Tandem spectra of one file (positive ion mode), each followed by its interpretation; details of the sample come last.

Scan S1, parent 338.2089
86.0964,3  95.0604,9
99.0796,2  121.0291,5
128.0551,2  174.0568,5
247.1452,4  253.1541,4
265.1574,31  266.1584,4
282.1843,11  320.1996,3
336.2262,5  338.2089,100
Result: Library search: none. Tentative formulas, best first: C17H28N3O4+, score 0.84. The first would be C17H27N3O4 as [M+H]+. Assuming C17H28N3O4+: assigned ions: 320.1996 C17H26N3O3+, 247.1452 C14H19N2O2+, 121.0291 C7H5O2+, 95.0604 C5H7N2+, 86.0964 C5H12N+. Neutral losses: C3H9NO2 to 247.1452. tR 2.9 min.

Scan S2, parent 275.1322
117.0575,3  118.0657,4
160.0613,4  166.0646,5
167.0734,44[C12H9N+•]  168.0763,7
180.0810,4  194.0956,4
201.0337,5  202.0444,5
230.0748,100[C14H13ClN+ loss of C2H7N]  231.0777,15
232.0717,19  275.1330,5[C16H20ClN2+ (precursor)]
Result: chlorpheniramine, CN(C)CCC(c1ccc(Cl)cc1)c1ccccn1; C16H19ClN2, [M+H]+. No standard was run. Likely class: Pyridines and derivatives. This scan alone may not settle the call. tR 3.0 min.
Possible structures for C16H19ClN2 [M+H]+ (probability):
0.93 chlorpheniramine, CN(C)CCC(c1ccc(Cl)cc1)c1ccccn1
0.07 other

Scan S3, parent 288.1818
82.0654,31[C5H8N+]  86.0957,16
93.0685,14  95.0593,10
110.0603,12[C6H8NO+]  122.0987,12
128.0717,74[C6H10NO2+]  134.0970,14[C9H12N+]
146.0856,24  152.1106,15
170.1189,59[C9H16NO2+]  174.0779,100
178.0883,25  242.1764,34[C13H24NO3+ loss of CH2O2]
Result: Ion C14H26NO5+, likely [M+H]+ of C14H25NO5; structure open. This scan alone may not settle the call. tR 3.0 min.

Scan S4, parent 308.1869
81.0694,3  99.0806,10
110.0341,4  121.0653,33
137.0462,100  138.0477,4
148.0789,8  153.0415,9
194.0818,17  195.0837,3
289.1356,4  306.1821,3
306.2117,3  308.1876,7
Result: Tentative composition C17H26NO4+. This scan alone may not settle the call. tR 3.0 min.

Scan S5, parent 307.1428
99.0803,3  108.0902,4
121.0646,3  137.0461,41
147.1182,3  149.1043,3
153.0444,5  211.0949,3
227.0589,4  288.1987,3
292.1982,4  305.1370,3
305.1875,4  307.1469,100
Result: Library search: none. No formula scored well. tR 3.0 min.

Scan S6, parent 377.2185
83.0858,12[C6H11+]  86.0963,8
97.1015,27[C7H13+]  107.0858,13[C8H11+]
125.0973,31[C8H13O+]  143.1080,8[C8H15O2+]
149.0608,6[C9H9O2+]  154.0988,10
171.1024,77[C9H15O3+]  172.1012,7
189.1141,100  190.1176,10
375.1916,7  375.2324,6
Result: Composition C18H33O8+; not identified further. Likely class: Fatty Acyls. This ion alone may not settle the call. tR 3.0 min.

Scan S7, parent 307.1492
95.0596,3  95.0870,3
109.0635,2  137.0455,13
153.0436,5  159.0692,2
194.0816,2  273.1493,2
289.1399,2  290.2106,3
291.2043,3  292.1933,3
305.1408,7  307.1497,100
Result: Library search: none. No formula scored well. tR 3.0 min.

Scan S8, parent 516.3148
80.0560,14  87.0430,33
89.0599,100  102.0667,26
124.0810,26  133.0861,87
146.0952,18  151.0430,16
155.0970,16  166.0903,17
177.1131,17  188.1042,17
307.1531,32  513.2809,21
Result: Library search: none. No formula scored well. By mass alone: 89.0599 C4H9O2+. tR 3.1 min.

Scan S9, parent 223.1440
84.0818,9[C5H10N+]  95.0506,9
105.0680,12  119.0853,17[C9H11+]
121.1075,9  136.1147,29
153.1409,14  161.0974,14[C11H13O+ loss of CH6N2O]
168.0731,10  189.0927,10
195.1497,100[C11H19N2O+ loss of CO]  196.1574,13
207.1040,9  207.1290,17
Result: Composition C12H19N2O2+; not identified further. Likely class: Organooxygen compounds. This scan alone may not settle the call. tR 3.1 min.

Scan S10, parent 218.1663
94.0657,2[C6H8N+]  95.0604,14[C5H7N2+]
100.0763,2  116.0672,1
124.1121,5[C8H14N+ loss of C5H6N2]  131.0026,1
136.1128,5[C9H14N+ loss of C4H6N2]  153.0459,1
174.1289,2[C12H16N+ loss of CH4N2]  191.1533,2
199.1931,1  201.1171,1
201.1362,2  218.1667,100[C13H20N3+ (precursor)]
Result: Ion C13H20N3+, likely [M+H]+ of C13H19N3; structure open. tR 3.1 min.

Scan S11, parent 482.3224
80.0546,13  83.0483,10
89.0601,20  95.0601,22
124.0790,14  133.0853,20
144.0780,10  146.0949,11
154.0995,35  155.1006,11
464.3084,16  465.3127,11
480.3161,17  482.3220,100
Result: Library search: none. No formula scored well. By mass alone: 95.0601 C5H7N2+, 89.0601 C4H9O2+. tR 3.2 min.

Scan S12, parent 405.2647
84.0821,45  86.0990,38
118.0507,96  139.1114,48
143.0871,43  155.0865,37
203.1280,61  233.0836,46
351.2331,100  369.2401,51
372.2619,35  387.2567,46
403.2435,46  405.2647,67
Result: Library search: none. No formula scored well. Neutral losses: 3 H2O to 351.2331. By mass alone: 155.0865 C12H11+, 118.0507 C4H8NO3+. tR 3.2 min.

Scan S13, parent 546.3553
110.0716,30[C5H8N3+]  133.1015,4[C10H13+]
156.0773,36[C6H10N3O2+]  171.1172,6[C13H15+]
233.0817,7[C13H13O4+]  333.0631,15
337.1055,5  492.3242,6[C30H42N3O3+ loss of 3 H2O]
510.3295,5  528.3416,9
543.4161,23  544.3460,4
544.4246,11  546.3542,100[C30H48N3O6+ (precursor)]
Result: Ion C30H48N3O6+, likely [M+H]+ of C30H47N3O6; structure open. Likely class: Steroids and steroid derivatives. tR 3.2 min.

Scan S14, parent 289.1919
119.0853,9[C9H11+]  128.0720,7
134.0614,52[C8H8NO+]  138.1295,24
140.0705,8[C7H10NO2+]  152.0709,100[C8H10NO2+]
163.1100,7  227.1290,22
228.1371,10  228.1688,9
235.1621,8  264.1489,8
287.2092,8  289.1923,53[C17H25N2O2+ (precursor)]
Result: Ion C17H25N2O2+, likely [M+H]+ of C17H24N2O2; structure open. tR 3.3 min.
Possible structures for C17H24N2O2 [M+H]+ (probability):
0.24 C=CCC1CC=CC(C)N1Cc1c(CO)cnc(C)c1O
0.76 other

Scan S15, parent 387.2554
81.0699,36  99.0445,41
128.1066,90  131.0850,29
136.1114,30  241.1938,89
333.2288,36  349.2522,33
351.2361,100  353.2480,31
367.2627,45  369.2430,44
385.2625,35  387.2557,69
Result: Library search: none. No formula scored well. Neutral losses: H2O to 369.2430. By mass alone: 99.0445 C5H7O2+, 81.0699 C6H9+. tR 3.3 min.

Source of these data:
Organism: Homo sapiens
Mass spectrometer: maXis
Study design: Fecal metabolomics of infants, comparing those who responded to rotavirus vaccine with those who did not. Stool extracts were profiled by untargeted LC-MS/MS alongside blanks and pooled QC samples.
Sample: extract: 90% ethanol; clinical group: rotavirus vaccine non-responder; material: stool; treatment: antibiotic use: <1 week; cesarean delivery: No
Study: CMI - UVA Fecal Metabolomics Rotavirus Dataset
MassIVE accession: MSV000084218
